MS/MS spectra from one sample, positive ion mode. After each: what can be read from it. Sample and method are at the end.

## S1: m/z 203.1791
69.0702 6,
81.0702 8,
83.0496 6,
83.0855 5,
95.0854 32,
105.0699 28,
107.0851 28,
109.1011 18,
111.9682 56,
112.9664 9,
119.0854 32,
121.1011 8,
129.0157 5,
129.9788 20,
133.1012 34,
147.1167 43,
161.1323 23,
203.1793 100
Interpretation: Ion formula C15H23+; adduct and structure open. Confidence 1.00. tR 7.5 min.
Assigned peaks: 69.0702 = C5H9+; 81.0702 = C6H9+; 83.0855 = C6H11+; 95.0854 = C7H11+; 105.0699 = C8H9+ (loss of C7H14); 107.0851 = C8H11+ (loss of C7H12); 109.1011 = C8H13+ (loss of C7H10); 119.0854 = C9H11+ (loss of C6H12); 121.1011 = C9H13+ (loss of C6H10); 133.1012 = C10H13+ (loss of C5H10); 147.1167 = C11H15+ (loss of C4H8); 161.1323 = C12H17+ (loss of C3H6); 203.1793 = C15H23+ (precursor)

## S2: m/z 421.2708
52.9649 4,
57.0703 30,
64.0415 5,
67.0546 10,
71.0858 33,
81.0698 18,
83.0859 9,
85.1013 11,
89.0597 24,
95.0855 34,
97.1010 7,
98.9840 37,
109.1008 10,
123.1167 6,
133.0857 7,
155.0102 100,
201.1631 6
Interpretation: Best ion formula, uncertain: C21H42O6P+. Confidence 0.74. tR 7.5 min.
Possible structures for C21H41O6P [M+H]+ (probability): CPA(18:0/0:0), CCCCCCCCCCCCCCCCCC(=O)OCC1COP(=O)(O)O1: 41%; not listed: 59%
Assigned peaks: 57.0703 = C4H9+; 67.0546 = C5H7+; 71.0858 = C5H11+; 81.0698 = C6H9+; 83.0859 = C6H11+; 85.1013 = C6H13+; 95.0855 = C7H11+; 97.1010 = C7H13+; 98.9840 = H4O4P+; 109.1008 = C8H13+; 123.1167 = C9H15+; 155.0102 = C3H8O5P+; 201.1631 = C15H21+

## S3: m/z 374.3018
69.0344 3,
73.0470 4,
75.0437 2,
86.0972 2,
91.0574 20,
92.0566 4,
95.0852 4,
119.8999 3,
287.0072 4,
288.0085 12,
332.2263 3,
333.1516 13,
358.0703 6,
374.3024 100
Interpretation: Ion formula C22H41NNaO2+; adduct and structure open. Another ion of the same compound would help confirm this. tR 7.6 min.

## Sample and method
Species: Mus musculus
Acquired on: Q Exactive
Time: pre sleep deprivation
Strain: C57BL/6N
Treatment: BBS (control)
Latitude and longitude as deposited: 42.06 N, 87.67 W
Extract: methanol-water (1:1)
Material: stool
Sleep: ad libitum
Method: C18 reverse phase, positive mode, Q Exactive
Study: ONR Primary - Stool
Tags: sleep, GNPS, ONR, Stool, Metabolomics
Repository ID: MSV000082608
